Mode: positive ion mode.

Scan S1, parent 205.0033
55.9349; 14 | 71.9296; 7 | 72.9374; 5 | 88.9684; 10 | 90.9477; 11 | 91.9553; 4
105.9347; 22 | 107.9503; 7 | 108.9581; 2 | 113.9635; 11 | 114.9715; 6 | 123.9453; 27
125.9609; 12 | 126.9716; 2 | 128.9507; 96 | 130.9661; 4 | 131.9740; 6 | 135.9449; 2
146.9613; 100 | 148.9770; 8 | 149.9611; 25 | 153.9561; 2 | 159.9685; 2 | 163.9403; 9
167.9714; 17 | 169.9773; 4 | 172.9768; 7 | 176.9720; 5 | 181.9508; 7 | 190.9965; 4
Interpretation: Reads as inorganic or metal-containing ion. Elutes at 23 s.

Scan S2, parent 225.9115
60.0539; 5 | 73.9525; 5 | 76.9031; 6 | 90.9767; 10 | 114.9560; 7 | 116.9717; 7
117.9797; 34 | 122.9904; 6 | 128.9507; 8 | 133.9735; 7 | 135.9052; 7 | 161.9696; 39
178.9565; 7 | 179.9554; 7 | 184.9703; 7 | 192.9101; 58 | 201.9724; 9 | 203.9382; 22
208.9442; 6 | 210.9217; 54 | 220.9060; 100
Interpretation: Reads as inorganic or metal-containing ion. Elutes at 25 s.

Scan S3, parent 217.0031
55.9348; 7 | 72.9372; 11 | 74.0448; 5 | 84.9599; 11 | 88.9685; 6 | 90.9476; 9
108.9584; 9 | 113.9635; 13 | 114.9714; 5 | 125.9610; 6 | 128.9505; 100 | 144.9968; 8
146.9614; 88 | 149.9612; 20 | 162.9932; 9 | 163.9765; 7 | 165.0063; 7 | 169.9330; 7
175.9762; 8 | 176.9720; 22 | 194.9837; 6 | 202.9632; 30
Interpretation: Reads as inorganic or metal-containing ion. Elutes at 25 s.

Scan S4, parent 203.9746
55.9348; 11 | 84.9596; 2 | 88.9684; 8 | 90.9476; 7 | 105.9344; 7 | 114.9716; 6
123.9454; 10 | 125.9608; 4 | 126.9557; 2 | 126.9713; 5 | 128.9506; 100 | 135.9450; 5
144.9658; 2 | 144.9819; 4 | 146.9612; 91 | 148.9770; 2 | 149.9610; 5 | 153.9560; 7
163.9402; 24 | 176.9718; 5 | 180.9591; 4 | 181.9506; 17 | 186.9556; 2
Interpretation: Reads as inorganic or metal-containing ion. Elutes at 27 s.

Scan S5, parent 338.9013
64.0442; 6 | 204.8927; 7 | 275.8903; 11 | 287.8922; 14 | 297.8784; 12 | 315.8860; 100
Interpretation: Reads as inorganic or metal-containing ion. Elutes at 51 s.

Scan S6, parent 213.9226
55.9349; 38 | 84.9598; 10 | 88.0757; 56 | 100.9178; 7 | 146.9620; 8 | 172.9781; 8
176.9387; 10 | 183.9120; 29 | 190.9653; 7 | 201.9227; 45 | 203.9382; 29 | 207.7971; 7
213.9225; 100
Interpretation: Reads as inorganic or metal-containing ion. Elutes at 70 s.

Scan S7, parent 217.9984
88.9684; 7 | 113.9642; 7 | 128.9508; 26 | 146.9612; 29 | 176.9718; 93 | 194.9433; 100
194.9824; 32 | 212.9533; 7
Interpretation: Reads as inorganic or metal-containing ion. Elutes at 71 s.

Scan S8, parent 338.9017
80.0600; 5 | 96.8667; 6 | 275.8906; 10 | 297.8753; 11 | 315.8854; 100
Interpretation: Reads as inorganic or metal-containing ion. Elutes at 83 s.

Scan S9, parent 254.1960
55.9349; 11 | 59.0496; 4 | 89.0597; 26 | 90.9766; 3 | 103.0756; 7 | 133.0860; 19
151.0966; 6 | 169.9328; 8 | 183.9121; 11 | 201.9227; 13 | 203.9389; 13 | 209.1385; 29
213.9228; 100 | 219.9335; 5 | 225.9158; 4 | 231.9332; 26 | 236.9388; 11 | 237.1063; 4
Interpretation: Ion formula probably C11H28NO5+. Much of the strong signal is not assigned to this ion. Elutes at 97 s.

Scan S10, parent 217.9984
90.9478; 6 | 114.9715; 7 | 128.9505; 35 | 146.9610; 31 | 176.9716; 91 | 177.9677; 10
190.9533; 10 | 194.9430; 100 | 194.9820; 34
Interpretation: Reads as inorganic or metal-containing ion. Elutes at 105 s.

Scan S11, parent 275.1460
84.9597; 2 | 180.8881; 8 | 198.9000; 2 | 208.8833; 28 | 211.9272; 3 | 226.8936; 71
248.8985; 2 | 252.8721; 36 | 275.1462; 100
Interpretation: Composition C11H24NaO6+; not identified further. Another ion of the same compound would help confirm this. Much of the strong signal is not assigned to this ion. Elutes at 191 s.

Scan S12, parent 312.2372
59.0495; 40 "C3H7O+" | 87.0442; 5 "C4H7O2+" | 89.0597; 100 "C4H9O2+" | 103.0754; 26 "C5H11O2+" | 133.0860; 52 "C6H13O3+" | 147.1015; 19 "C7H15O3+"
191.1280; 10 | 195.1230; 6 "C8H19O5+" | 209.1384; 10 "C9H21O5+" | 248.9019; 10 | 267.1793; 74 "C12H27O6+ (loss of C2H7N)" | 288.9275; 7
307.1468; 5
Interpretation: Ion formula probably C14H34NO6+. This spectrum alone may not be enough to confirm it. Elutes at 222 s.

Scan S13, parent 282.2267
59.0496; 100 "C3H7O+" | 103.0754; 52 "C5H11O2+" | 117.0911; 20 "C6H13O2+" | 161.1176; 19 | 179.1286; 5 "C8H19O4+" | 208.8838; 11
215.0191; 5 | 231.8991; 36 | 236.8784; 10 | 237.1693; 46 "C11H25O5+ (loss of C2H7N)" | 241.8836; 11 | 258.8795; 6
259.8940; 23
Interpretation: Ion formula probably C13H32NO5+. Elutes at 231 s.

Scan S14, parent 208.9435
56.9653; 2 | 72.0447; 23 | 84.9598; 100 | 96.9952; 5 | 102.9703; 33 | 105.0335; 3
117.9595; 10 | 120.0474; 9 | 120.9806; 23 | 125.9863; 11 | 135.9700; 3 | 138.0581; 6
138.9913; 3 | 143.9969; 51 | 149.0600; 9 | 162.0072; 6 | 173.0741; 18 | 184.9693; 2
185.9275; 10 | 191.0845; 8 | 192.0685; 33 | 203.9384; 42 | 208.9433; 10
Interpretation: Reads as inorganic or metal-containing ion. This scan alone may not settle the call. Elutes at 271 s.

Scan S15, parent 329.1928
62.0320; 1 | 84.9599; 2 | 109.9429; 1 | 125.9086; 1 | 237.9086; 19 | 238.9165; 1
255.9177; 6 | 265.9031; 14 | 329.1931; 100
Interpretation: Composition C15H30NaO6+; not identified further. Another ion of the same compound would help confirm this. Elutes at 289 s.

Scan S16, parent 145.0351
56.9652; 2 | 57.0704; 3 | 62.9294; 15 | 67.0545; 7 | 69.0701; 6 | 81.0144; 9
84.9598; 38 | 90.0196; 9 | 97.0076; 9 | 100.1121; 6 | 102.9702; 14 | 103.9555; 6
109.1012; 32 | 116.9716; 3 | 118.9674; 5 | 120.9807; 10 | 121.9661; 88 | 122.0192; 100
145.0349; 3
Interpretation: Not annotated. Elutes at 315 s.

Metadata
Mass spectrometer: Q Exactive
Run details: run type: pooled QC; method: Luna 1.6 um C18 PS
Title: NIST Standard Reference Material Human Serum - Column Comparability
Tags: GNPS, NIST, Serum, Chromatography
